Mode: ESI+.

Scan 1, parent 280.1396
over 25%: m/z 280.1405 [C11H22NO7+ (precursor)]
5 to 25%: m/z 84.0814 [C5H10N+],110.0719,130.0868 [C6H12NO2+],148.1337 [C7H18NO2+],156.0769,204.1236 [C9H18NO4+ (C2H4O3 lost)],234.1310,262.1303
up to 5%: m/z 56.0504 [C3H6N+],70.0659 [C4H8N+],72.0816 [C4H10N+],84.0450 [C4H6NO+],86.0970 [C5H12N+],97.0291 [C5H5O2+],101.0603 [C5H9O2+],128.0819,129.1026,130.0500 [C5H8NO3+],141.0184 [C6H5O4+],152.0708 [C8H10NO2+],156.1019 [C8H14NO2+]
What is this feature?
Best ion formula, uncertain: C11H22NO7+. Estimated probability 0.54. Observed at 0.4 min.

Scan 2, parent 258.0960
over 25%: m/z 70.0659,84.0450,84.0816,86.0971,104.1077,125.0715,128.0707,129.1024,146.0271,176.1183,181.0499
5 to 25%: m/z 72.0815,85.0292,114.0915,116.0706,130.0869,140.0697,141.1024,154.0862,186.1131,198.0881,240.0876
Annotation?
By mass alone: 154.0862 C8H12NO2+, 130.0869 C6H12NO2+, 128.0707 C6H10NO2+, 125.0715 C6H9N2O+, 116.0706 C5H10NO2+, 114.0915 C6H12NO+, 104.1077 C5H14NO+, 86.0971 C5H12N+, 84.0450 C4H6NO+. Commonly read as 104.1077 (choline), 86.0971 (leucine or isoleucine immonium), 84.0450 (glutamate or glutamine fragment), though other structures fit. No confident formula. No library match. Observed at 0.4 min.

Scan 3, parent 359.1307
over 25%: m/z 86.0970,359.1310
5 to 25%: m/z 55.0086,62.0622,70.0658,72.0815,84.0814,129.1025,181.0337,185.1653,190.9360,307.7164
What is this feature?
By mass alone: 129.1025 C6H13N2O+, 86.0970 C5H12N+, 84.0814 C5H10N+. Commonly read as 86.0970 (leucine or isoleucine immonium), 84.0814 (lysine or pipecolate immonium), though other structures fit. No confident formula. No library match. Observed at 0.6 min.

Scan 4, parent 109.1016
over 25%: m/z 67.0550 [C5H7+ (C3H6 lost)],81.0705 [C6H9+ (C2H4 lost)],109.1015 [C8H13+ (precursor)]
5 to 25%: m/z 53.0395 [C4H5+ (C4H8 lost)],67.9356,68.9433,69.0708 [C5H9+ (C3H4 lost)],79.0549 [C6H7+ (C2H6 lost)],81.0341,87.0049,100.0247,105.0036
up to 5%: m/z 55.0550 [C4H7+ (C4H6 lost)],71.0493,77.0042,86.0069,86.9933,90.9486,96.0104,107.0860
Identity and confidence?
The ion is C8H13+. This scan alone may not settle the call. Estimated probability 0.96. Observed at 1.0 min.

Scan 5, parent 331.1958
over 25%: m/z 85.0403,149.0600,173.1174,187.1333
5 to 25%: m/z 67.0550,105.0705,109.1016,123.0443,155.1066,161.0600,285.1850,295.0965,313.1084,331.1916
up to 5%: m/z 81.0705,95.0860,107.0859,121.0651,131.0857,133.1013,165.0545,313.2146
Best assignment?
By mass alone: 173.1174 C9H17O3+, 123.0443 C7H7O2+, 109.1016 C8H13+, 105.0705 C8H9+, 85.0403 C3H5N2O+. No confident formula. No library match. Observed at 2.9 min.

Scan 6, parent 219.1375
over 25%: m/z 159.1169 [C12H15+ (C2H4O2 lost)],173.1326 [C13H17+ (CH2O2 lost)],201.1272 [C14H17O+ (H2O lost)],219.1381 [C14H19O2+ (precursor)]
5 to 25%: m/z 81.0706 [C6H9+],93.0706 [C7H9+],105.0704 [C8H9+],119.0858 [C9H11+],131.0859 [C10H11+ (C4H8O2 lost)],133.1011 [C10H13+ (C4H6O2 lost)],145.1010 [C11H13+ (C3H6O2 lost)],155.0865 [C12H11+ (C2H8O2 lost)],157.1014 [C12H13+ (C2H6O2 lost)],159.0809 [C11H11O+ (C3H8O lost)],160.1210,163.0751 [C10H11O2+ (C4H8 lost)],175.0761 [C11H11O2+ (C3H8 lost)],177.0909 [C11H13O2+ (C3H6 lost)],183.1170 [C14H15+ (2 H2O lost)],184.0811,189.0911 [C12H13O2+ (C2H6 lost)]
up to 5%: m/z 191.1434 [C13H19O+ (CO lost)]
Annotation?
The ion is C14H19O2+. This scan alone may not settle the call. Estimated probability 0.95. Observed at 3.6 min.

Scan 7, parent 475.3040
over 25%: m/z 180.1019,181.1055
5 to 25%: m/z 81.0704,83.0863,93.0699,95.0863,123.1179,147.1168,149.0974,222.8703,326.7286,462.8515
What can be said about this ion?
Best ion formula, uncertain: C28H43O6+. This scan alone may not settle the call. Observed at 3.8 min.

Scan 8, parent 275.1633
over 25%: m/z 275.1643 [C17H23O3+ (precursor)]
5 to 25%: m/z 81.0705 [C6H9+],83.0496 [C5H7O+],95.0860 [C7H11+],97.0654 [C6H9O+],105.0704 [C8H9+],107.0497 [C7H7O+],107.0860 [C8H11+],109.1016 [C8H13+],121.1015 [C9H13+],133.1018 [C10H13+],145.1015 [C11H13+],147.0805 [C10H11O+],147.1169 [C11H15+],150.0913,171.1171 [C13H15+],173.0963 [C12H13O+],173.1329 [C13H17+],211.1471,215.1188,229.1593 [C16H21O+ (CH2O2 lost)],229.1952
What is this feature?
[M+H]+ of C17H22O3; a weak lead is Podocarpic acid, CC1(C(=O)O)CCCC2(C)c3cc(O)ccc3CCC12 or something close to it. Estimated probability 0.51. Observed at 3.9 min.
Possible structures for C17H22O3 [M+H]+ (probability): 0.32 Podocarpic acid, CC1(C(=O)O)CCCC2(C)c3cc(O)ccc3CCC12; 0.16 13-Hydroxy-8,11,13-podocarpatrien-18-oic acid, CC1(C(=O)O)CCCC2(C)c3ccc(O)cc3CCC12; 0.52 something else

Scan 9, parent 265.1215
over 25%: m/z 133.0650 [C9H9O+]
5 to 25%: m/z 107.0496 [C7H7O+],121.0649 [C8H9O+],265.1216 [C18H17O2+ (precursor)]
up to 5%: m/z 79.0551,81.0707,84.0813,93.0701 [C7H9+],105.0702,107.0859,111.9032,130.9174,134.0683,171.0804 [C12H11O+ (C6H6O lost)],201.1634,205.1586,231.9510
Identity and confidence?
Best ion formula, uncertain: C18H17O2+. This scan alone may not settle the call. Estimated probability 0.87. Observed at 3.9 min.

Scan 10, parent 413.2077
over 25%: m/z 121.0287 [C7H5O2+],150.0916 [C9H12NO+],168.1020 [C9H14NO2+],275.1755 [C16H23N2O2+],293.1860 [C16H25N2O3+]
5 to 25%: m/z 81.0706 [C6H9+],93.0704 [C7H9+],95.0864 [C7H11+],105.0702 [C8H9+],107.0859 [C8H11+],108.0810 [C7H10N+],109.1016 [C8H13+],119.0862 [C9H11+],121.1018 [C9H13+],145.1015 [C11H13+],147.1178 [C11H15+],157.1020 [C12H13+],159.1170 [C12H15+],233.1639,288.1242 [C16H18NO4+],373.2352,395.2943
Which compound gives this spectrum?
The ion is C23H29N2O5+. This scan alone may not settle the call. Estimated probability 0.90. Observed at 4.4 min.

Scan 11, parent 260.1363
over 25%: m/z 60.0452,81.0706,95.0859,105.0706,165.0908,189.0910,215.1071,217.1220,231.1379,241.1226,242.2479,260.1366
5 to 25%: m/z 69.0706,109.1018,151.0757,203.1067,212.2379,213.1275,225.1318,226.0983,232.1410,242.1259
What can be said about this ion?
Best ion formula, uncertain: C16H19O3+. The selected precursor is its M+1 isotope peak. Estimated probability 0.68. Observed at 5.0 min.

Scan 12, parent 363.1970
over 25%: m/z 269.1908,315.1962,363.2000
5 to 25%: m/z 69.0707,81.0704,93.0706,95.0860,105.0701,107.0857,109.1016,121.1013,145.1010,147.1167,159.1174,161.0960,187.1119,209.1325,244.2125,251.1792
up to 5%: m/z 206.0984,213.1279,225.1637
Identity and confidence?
By mass alone: 161.0960 C11H13O+, 159.1174 C12H15+, 147.1167 C11H15+, 145.1010 C11H13+, 121.1013 C9H13+, 109.1016 C8H13+, 107.0857 C8H11+, 105.0701 C8H9+, 95.0860 C7H11+, 93.0706 C7H9+, 81.0704 C6H9+. Formula candidates: C21H28FO4+ (score 0.08, explains 88%). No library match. Observed at 5.1 min.

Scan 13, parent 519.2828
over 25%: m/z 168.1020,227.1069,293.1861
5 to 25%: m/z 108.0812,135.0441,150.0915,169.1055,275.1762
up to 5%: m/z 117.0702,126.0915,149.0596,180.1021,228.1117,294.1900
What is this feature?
By mass alone: 150.0915 C9H12NO+, 108.0812 C7H10N+. Formula candidates: C29H40N2NaO5+ (score 0.18, explains 90%). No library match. Observed at 5.1 min.

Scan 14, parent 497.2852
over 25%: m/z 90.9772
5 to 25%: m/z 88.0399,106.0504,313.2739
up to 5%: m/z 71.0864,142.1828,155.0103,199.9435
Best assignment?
By mass alone: 106.0504 C3H8NO3+, 88.0399 C3H6NO2+. No confident formula. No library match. Observed at 6.1 min.

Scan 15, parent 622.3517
over 25%: m/z 76.0222 [C2H6NS+],130.0501 [C5H8NO3+],172.0606 [C7H10NO4+],179.0494,247.0748 [C9H15N2O4S+],275.0695
5 to 25%: m/z 81.0705 [C6H9+],84.0450 [C4H6NO+],95.0862 [C7H11+],107.0861 [C8H11+],109.1017 [C8H13+],121.1013 [C9H13+],135.1168 [C10H15+],144.0124 [C5H6NO2S+],147.1172 [C11H15+],149.1323 [C11H17+],162.0226 [C5H8NO3S+],163.1483 [C12H19+],229.0647,262.9818
up to 5%: m/z 51.9363
Which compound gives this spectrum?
Best ion formula, uncertain: C32H52N3O7S+. Estimated probability 0.80. Observed at 6.7 min.

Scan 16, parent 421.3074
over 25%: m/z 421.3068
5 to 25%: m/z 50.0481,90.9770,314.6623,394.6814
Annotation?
The ion is C27H42NaO2+. This ion alone may not settle the call. Observed at 7.9 min.

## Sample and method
Sample origin: Rattus norvegicus
Mass spectrometer: Q Exactive
Run details: material: feces; method: C18 reverse phase, positive mode, Q Exactive; strain: Sprague Dawley; latitude and longitude as deposited: 42.06 N, 87.67 W; treatment: prebiotic diet (GOS and polydextrose); extract: methanol-water methanol-water (1:1); time: time point 2
Project: ONR Primary - Stool and Plasma
